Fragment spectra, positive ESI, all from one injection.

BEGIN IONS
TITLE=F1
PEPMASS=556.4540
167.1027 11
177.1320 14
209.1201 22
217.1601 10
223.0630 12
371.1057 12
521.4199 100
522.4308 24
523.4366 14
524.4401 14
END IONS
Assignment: Mass differences fit H2O + NH3 to 521.4199. It comes off at 9.1 min.

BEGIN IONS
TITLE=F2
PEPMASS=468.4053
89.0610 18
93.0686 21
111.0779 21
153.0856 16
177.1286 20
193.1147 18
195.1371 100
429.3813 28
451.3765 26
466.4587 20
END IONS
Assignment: Ion formula probably C28H54NO4+. It comes off at 8.9 min.

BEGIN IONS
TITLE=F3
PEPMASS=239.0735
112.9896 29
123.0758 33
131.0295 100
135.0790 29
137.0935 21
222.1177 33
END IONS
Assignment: Ion formula probably C10H9F2N4O+. It comes off at 5.4 min.

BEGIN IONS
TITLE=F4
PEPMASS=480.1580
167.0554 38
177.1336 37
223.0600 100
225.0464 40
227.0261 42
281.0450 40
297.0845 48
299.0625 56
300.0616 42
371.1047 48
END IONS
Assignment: No confident match or formula. It comes off at 7.1 min.

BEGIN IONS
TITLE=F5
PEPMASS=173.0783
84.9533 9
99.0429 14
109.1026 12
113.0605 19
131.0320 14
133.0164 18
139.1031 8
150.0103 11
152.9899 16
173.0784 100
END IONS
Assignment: Mass differences fit C3H6 to 131.0320. It comes off at 2.3 min.

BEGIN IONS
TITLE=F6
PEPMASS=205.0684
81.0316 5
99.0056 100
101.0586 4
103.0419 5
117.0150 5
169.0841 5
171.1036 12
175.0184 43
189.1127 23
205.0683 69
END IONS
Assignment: Ion formula probably C6H14NaO6+. A better scan would help confirm this. It comes off at 3.1 min.
Fragment ions: 205.0683 = C6H14NaO6+ (precursor); 117.0150 = C2H6NaO4+ (loss of C4H8O2); 101.0586 = C5H9O2+; 99.0056 = C2H4NaO3+; 81.0316 = C3H6NaO+

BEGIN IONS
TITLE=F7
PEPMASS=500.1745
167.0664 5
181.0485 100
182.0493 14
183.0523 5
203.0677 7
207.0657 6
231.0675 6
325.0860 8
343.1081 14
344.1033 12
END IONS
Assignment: Ion formula probably C22H30NO12+. It comes off at 2.8 min.
Fragment ions: 207.0657 = C11H11O4+; 181.0485 = C9H9O4+
Structure candidates for C22H26O12 [M+NH4]+, most likely first: 4-Hydroxy-2-methoxyphenol 1-O-(6-O-syringoyl)glucoside, COc1cc(O)ccc1OC1OC(COC(=O)c2cc(OC)c(O)c(OC)c2)C(O)C(O)C1O: 14%; COc1cc(OC2OC(COC(=O)c3cc(OC)c(O)c(OC)c3)C(O)C(O)C2O)ccc1O: 8%; other: 78%

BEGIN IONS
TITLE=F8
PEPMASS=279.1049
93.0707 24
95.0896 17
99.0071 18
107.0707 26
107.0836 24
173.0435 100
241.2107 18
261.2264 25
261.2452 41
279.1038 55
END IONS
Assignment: Small ions: 107.0707 C4H11O3+, 93.0707 C7H9+. It comes off at 5.3 min.

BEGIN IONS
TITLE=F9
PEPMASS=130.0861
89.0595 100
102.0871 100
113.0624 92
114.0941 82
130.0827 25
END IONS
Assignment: The ion is C6H12NO2+. It comes off at 0.9 min.

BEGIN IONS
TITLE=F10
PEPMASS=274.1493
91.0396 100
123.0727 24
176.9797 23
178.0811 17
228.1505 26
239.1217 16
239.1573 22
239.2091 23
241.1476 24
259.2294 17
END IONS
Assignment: No confident match or formula. It comes off at 5.2 min.

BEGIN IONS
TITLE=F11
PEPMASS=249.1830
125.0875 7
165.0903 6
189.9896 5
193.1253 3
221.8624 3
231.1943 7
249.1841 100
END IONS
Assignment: The ion is C16H25O2+. A better scan would help confirm this. It comes off at 6.0 min.

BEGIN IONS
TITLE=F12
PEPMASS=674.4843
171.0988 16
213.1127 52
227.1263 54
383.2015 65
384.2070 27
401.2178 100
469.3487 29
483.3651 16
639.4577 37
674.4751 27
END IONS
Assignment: Ion formula probably C36H68NO10+. It comes off at 8.1 min.
Fragment ions: 674.4751 = C36H68NO10+ (precursor); 483.3651 = C28H51O6+; 469.3487 = C27H49O6+; 401.2178 = C20H33O8+; 227.1263 = C12H19O4+; 213.1127 = C11H17O4+

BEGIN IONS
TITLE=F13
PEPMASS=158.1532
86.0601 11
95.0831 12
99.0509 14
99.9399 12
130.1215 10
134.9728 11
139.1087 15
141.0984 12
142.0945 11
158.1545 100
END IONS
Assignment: Ion formula probably C9H20NO+. A better scan would help confirm this. It comes off at 0.8 min.

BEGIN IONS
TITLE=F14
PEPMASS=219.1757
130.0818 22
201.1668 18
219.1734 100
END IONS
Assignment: Ion formula probably C15H23O+. Possibly formed in the source. It comes off at 6.2 min.

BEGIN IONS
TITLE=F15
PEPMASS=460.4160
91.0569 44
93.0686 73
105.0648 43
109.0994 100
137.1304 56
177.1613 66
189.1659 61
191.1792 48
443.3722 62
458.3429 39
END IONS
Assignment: Ion formula probably C30H54NO2+. Some main peaks are unassigned, so the spectrum may be mixed. It comes off at 8.8 min.

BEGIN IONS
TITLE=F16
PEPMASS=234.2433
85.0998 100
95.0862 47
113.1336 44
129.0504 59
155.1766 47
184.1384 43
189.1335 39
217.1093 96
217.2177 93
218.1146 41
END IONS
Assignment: Mass differences fit NH3 to 217.2177. It comes off at 1.2 min.

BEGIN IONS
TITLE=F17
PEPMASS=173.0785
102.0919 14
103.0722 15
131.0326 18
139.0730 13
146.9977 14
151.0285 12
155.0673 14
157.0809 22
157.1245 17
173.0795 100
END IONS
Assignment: Mass differences fit H2O to 155.0673, C3H6 to 131.0326. It comes off at 0.8 min.

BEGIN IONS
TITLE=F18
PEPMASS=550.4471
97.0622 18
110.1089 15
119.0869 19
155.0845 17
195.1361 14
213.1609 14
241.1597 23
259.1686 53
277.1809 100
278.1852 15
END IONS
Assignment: Ion formula probably C33H60NO5+. It comes off at 8.8 min.
Fragment ions: 277.1809 = C17H25O3+; 259.1686 = C17H23O2+; 241.1597 = C17H21O+; 195.1361 = C12H19O2+; 155.0845 = C12H11+

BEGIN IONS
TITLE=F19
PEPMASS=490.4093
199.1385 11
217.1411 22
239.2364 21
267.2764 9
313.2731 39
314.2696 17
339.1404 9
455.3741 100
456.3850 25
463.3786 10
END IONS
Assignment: Ion formula probably C27H56NO6+. It comes off at 7.9 min.
Fragment ions: 455.3741 = C27H51O5+ (loss of H2O + NH3); 314.2696 = C18H36NO3+; 313.2731 = C19H37O3+; 239.2364 = C16H31O+

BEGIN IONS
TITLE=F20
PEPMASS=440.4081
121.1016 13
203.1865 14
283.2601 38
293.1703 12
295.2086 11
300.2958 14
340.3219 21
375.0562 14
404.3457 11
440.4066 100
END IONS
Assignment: Ion formula probably C27H54NO3+. It comes off at 6.7 min.

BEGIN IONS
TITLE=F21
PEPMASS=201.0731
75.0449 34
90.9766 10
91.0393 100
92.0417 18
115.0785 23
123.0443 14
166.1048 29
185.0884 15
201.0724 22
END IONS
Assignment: Small ions: 91.0393 C3H7O3+, 75.0449 C3H7O2+. It comes off at 6.6 min.

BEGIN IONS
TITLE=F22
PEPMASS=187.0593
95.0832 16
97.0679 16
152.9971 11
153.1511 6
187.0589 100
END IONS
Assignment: Ion formula probably C8H11O5+. It comes off at 4.7 min.

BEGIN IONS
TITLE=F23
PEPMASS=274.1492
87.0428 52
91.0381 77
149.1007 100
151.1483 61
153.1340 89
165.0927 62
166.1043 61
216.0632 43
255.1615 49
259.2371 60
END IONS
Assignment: Small ions: 151.1483 C11H19+, 87.0428 C4H7O2+. It comes off at 6.0 min.

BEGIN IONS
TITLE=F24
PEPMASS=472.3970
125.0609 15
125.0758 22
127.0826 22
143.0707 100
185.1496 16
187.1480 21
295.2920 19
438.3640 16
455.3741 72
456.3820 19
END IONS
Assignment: Ion formula probably C27H54NO5+. This ion alone may not settle the call. It comes off at 8.7 min.
Fragment ions: 455.3741 = C27H51O5+ (loss of NH3); 187.1480 = C14H19+; 143.0707 = C7H11O3+

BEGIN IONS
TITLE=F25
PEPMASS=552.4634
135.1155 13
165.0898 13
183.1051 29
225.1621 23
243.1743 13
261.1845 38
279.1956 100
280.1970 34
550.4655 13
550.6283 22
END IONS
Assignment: Unassigned. It comes off at 9.0 min.

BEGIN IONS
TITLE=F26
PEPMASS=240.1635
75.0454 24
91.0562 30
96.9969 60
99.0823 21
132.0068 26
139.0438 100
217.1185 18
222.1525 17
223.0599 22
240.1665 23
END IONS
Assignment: Mass differences fit H2O to 222.1525. It comes off at 1.2 min.

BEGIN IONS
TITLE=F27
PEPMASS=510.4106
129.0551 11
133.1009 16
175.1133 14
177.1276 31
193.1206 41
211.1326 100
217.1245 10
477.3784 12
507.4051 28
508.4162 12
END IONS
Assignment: Small ions: 133.1009 C10H13+. It comes off at 8.5 min.

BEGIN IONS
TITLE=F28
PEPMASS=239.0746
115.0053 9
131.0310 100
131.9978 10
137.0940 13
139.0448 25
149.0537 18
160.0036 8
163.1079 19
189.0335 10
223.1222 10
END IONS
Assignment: Ion formula probably C10H9F2N4O+. A better scan would help confirm this. It comes off at 2.2 min.
Fragment ions: 131.0310 = C6H5F2O+

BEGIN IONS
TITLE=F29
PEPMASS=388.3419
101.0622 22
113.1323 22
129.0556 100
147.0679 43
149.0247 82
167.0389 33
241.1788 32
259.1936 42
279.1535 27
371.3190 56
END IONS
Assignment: Ion formula probably C22H46NO4+. This ion alone may not settle the call. It comes off at 8.4 min.

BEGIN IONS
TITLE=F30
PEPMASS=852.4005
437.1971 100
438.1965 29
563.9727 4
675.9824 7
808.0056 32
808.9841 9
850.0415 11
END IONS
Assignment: Ion formula probably C48H60NaO12+. What was isolated is the M+1 isotope of that ion. It comes off at 5.2 min.

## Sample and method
Mass spectrometer: maXis
Run type: blank
Title: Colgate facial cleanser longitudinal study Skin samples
Keywords: Facial cleanser, skin, temporal
